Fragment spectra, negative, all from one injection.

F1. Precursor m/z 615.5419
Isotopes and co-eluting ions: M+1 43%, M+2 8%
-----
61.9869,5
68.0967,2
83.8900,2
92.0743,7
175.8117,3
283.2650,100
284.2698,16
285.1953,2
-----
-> Ranked ion formulas (unconfirmed): C37H75O4S- (40% of fragment height). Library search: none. RT = 10.3 min Collision energy 24.

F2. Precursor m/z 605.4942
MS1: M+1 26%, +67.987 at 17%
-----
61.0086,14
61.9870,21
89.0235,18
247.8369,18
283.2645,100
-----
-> Best ion formula, uncertain: C34H70O6P-. Estimated probability 0.52. RT = 10.4 min Collision energy 24.
Peak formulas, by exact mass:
- 283.2645: C18H35O2-

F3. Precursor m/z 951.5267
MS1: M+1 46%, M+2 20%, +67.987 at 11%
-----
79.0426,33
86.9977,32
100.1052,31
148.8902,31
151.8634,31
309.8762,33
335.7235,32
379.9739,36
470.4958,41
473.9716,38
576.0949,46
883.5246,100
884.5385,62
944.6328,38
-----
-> Best ion formula, uncertain: C48H81NaO15P-. This ion alone may not settle the call. RT = 10.8 min Collision energy 24.

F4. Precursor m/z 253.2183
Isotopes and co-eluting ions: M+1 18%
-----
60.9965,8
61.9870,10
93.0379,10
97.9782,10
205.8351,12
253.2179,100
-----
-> Best ion formula, uncertain: C16H29O2-. RT = 10.6 min Collision energy 24.

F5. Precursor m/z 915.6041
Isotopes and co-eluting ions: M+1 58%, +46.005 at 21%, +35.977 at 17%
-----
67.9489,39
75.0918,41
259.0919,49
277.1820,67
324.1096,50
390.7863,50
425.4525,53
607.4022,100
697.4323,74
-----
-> [M-H]- of C56H84O10; best candidate, uncertain: CC(C)(C)c1cc(CCC(=O)OCC(CO)(COC(=O)CCc2cc(C(C)(C)C)c(O)c(C(C)(C)C)c2)COC(=O)CCc2cc(C(C)(C)C)c(O)c(C(C)(C)C)c2)cc(C(C)(C)C)c1O. Some main peaks are unassigned, so the spectrum may be mixed. RT = 10.5 min Collision energy 24.

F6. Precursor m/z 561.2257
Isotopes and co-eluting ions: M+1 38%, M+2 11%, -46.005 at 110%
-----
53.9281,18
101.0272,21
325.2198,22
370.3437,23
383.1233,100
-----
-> Ranked ion formulas (unconfirmed): C23H37N4O10S- (68% of fragment height). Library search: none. RT = 10.7 min Collision energy 24.

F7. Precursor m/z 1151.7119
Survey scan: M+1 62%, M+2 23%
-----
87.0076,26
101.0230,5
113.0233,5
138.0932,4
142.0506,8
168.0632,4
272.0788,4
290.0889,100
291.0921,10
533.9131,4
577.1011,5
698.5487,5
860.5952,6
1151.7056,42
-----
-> C57H103N2O21-; most likely C57H104N2O21 as [M-H]-. No structure assigned. Class: Sphingolipids. Estimated probability 0.91. RT = 10.5 min Collision energy 24.
Peak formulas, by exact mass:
- 138.0932: C8H12NO-
- 142.0506: C6H8NO3-
- 272.0788: C11H14NO7-
- 290.0889: C11H16NO8-
- 860.5952: C42H86NO16-
- 1151.7056: precursor
Candidates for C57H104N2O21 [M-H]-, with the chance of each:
- GM3 d18:1/16:0, CCCCCCCCCCCCCC=CC(O)C(COC1OC(CO)C(OC2OC(CO)C(O)C(OC3(C(=O)O)CC(O)C(NC(C)=O)C(C(O)C(O)CO)O3)C2O)C(O)C1O)NC(=O)CCCCCCCCCCCCCCC 0.30
- GM3 d20:1/14:0, CCCCCCCCCCCCCCCC=CC(O)C(COC1OC(CO)C(OC2OC(CO)C(O)C(OC3(C(=O)O)CC(O)C(NC(C)=O)C(C(O)C(O)CO)O3)C2O)C(O)C1O)NC(=O)CCCCCCCCCCCCC 0.10
- CCCCCCCCCCCCCCC=CC(O)C(COC1OC(CO)C(OC2OC(CO)C(O)C(OC3(C(=O)O)CC(O)C(NC(C)=O)C(C(O)C(O)CO)O3)C2O)C(O)C1O)NC(=O)CCCCCCCCCCCCCC 0.03
- CCCCCCCCCC=CC(O)C(COC1OC(CO)C(OC2OC(CO)C(O)C(OC3(C(=O)O)CC(O)C(NC(C)=O)C(C(O)C(O)CO)O3)C2O)C(O)C1O)NC(=O)CCCCCCCCCCCCCCCCCCC 0.03
- none of these 0.54

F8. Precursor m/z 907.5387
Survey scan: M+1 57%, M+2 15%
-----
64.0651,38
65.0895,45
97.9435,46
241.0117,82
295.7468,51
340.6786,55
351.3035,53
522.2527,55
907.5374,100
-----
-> A weak lead: PI 40:7, C49H81O13P, [M-H]-. RT = 10.6 min Collision energy 24.

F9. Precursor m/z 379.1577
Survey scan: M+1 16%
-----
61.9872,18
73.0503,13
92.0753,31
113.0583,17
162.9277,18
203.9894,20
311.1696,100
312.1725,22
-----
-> The ion is C18H28NaO5S-. This ion alone may not settle the call. RT = 10.0 min Collision energy 24.

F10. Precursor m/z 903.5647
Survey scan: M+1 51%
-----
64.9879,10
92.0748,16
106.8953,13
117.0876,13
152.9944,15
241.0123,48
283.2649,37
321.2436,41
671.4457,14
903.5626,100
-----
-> C47H84O14P-; most likely C47H85O14P as [M-H]-. No structure assigned. Class: Glycerophospholipids. Estimated probability 0.89. RT = 10.0 min Collision energy 24.
Peak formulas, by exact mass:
- 64.9879: HO4-
- 241.0123: C6H10O8P-
- 283.2649: C18H35O2-
- 321.2436: C20H33O3-
- 903.5626: precursor

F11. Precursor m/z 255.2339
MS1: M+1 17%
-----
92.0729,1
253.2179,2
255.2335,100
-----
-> C16H31O2-; most likely C16H32O2 as [M-H]-. No structure assigned. RT = 10.7 min Collision energy 24.

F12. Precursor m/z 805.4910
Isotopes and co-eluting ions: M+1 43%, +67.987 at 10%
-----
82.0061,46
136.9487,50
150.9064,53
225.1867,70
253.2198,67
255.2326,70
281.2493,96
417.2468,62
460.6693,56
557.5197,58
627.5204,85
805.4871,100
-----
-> C41H74O13P-; most likely C41H75O13P as [M-H]-. No structure assigned. Estimated probability 0.72. RT = 10.3 min Collision energy 24.
Peak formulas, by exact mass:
- 82.0061: C4H2O2-•
- 225.1867: C14H25O2-
- 255.2326: C16H31O2-
- 281.2493: C18H33O2-
- 627.5204: C37H71O7-
- 805.4871: precursor

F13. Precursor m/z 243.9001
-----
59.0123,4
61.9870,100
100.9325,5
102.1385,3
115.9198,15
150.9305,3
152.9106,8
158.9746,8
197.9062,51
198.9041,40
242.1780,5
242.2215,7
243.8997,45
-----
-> Likely inorganic or metal-containing ion. Estimated probability 0.80. RT = 10.7 min Collision energy 24.

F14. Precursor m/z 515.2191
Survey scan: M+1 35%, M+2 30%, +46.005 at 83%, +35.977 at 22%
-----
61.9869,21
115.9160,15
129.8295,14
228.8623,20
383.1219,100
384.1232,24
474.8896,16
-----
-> Formula: undetermined. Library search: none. RT = 10.6 min Collision energy 24.

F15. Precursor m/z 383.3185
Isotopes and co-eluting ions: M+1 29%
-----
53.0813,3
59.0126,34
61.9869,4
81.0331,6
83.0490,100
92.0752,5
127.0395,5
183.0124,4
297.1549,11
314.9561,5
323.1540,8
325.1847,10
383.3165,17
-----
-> Best ion formula, uncertain: C23H43O4-. RT = 10.2 min Collision energy 24.

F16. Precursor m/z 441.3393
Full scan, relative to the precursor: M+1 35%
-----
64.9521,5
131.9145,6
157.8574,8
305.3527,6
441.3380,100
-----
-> Best ion formula, uncertain: C29H45O3-. RT = 10.5 min Collision energy 24.

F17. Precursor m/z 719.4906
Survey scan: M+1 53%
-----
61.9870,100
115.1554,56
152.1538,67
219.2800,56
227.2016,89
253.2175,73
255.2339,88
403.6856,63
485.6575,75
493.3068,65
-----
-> Best ion formula, uncertain: C38H72O10P-. Some main peaks are unassigned, so the spectrum may be mixed. RT = 10.4 min Collision energy 24.

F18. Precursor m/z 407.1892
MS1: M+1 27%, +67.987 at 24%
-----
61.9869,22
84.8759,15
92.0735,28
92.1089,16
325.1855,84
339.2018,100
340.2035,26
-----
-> Best ion formula, uncertain: C20H32NaO5S-. This ion alone may not settle the call. RT = 10.1 min Collision energy 24.

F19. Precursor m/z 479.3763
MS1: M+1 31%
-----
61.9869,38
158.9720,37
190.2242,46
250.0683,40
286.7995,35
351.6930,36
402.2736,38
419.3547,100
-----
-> The ion is C29H51O5-. Some main peaks are unassigned, so the spectrum may be mixed. RT = 9.9 min Collision energy 24.

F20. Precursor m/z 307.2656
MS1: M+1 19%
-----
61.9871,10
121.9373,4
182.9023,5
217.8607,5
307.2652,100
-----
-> Best ion formula, uncertain: C20H35O2-. RT = 9.7 min Collision energy 24.

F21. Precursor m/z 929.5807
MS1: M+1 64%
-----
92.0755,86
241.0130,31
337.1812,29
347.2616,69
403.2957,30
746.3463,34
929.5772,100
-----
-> A weak lead: PI O-38:5, C47H83O12P, [M+CH3COO]-. Estimated probability 0.53. RT = 10.5 min Collision energy 24.
Peak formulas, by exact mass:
- 241.0130: C6H10O8P-
- 337.1812: C22H25O3-
- 929.5772: precursor

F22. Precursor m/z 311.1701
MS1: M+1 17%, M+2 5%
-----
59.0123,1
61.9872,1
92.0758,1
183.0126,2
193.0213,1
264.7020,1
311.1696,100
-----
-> The ion is C17H27O3S-. This scan alone may not settle the call. RT = 10.8 min Collision energy 24.

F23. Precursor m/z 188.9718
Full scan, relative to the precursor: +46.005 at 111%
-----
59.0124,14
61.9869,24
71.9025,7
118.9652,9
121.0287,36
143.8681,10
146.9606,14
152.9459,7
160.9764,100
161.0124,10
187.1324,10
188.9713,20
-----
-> Losses from the precursor: CO to 160.9764, C2H2O to 146.9606. Formula: undetermined. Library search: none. RT = 10.1 min Collision energy 24.

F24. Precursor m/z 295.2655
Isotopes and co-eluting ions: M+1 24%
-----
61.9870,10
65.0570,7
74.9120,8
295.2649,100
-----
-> Best ion formula, uncertain: C19H35O2-. RT = 9.9 min Collision energy 24.

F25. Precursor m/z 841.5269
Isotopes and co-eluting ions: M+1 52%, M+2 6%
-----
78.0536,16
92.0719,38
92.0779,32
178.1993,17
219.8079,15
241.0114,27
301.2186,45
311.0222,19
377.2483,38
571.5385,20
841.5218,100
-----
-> A weak lead: PI O-36:5, C45H79O12P, [M-H]-. RT = 10.7 min Collision energy 24.

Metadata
Organism: Homo sapiens
MS platform: Thermo Q Exactive Orbitrap
Preparation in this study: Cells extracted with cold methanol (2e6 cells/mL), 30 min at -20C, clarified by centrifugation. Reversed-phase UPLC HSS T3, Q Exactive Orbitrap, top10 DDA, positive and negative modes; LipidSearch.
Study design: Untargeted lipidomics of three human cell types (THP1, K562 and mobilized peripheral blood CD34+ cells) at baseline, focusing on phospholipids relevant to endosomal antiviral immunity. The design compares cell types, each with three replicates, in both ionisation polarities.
Sample metadata: material: cultured cells; strain: THP1; genotype: IFITM3 overexpression; chromatography: Reversed phase; ACQUITY UPLC HSS T3 (150 x 2.1mm,1.8um)
Study: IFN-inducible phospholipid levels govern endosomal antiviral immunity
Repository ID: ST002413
